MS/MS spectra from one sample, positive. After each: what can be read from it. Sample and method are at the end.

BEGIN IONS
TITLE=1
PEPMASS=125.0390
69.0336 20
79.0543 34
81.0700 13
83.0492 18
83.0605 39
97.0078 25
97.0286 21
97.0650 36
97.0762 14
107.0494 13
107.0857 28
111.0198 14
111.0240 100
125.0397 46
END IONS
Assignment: Losses from the precursor: C2H4 to 97.0078. Elutes at 331 s.

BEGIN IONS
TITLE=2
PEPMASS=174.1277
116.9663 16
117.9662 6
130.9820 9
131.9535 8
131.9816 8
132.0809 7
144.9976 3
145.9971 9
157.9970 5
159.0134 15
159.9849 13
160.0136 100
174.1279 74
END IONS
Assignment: Best ion formula, uncertain: C12H16N+. Another ion of the same compound would help confirm this. Much of the strong signal is not assigned to this ion. Elutes at 332 s.

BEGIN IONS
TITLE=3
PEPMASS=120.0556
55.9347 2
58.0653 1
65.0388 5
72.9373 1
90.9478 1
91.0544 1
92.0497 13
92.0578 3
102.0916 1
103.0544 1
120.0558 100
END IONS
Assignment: [M+H]+ of C6H5N3; best candidate, uncertain: Benzotriazole, c1ccc2n[nH]nc2c1. Elutes at 332 s.

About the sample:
Mass spectrometer: Q Exactive HF
Sample metadata: extract: solid-phase extraction (HLB disk), acetonitrile/water 10:90; material: river surface water; method: LC-HRMS Q Exactive HF, positive mode; setting: river, Luxembourg monitoring
Study: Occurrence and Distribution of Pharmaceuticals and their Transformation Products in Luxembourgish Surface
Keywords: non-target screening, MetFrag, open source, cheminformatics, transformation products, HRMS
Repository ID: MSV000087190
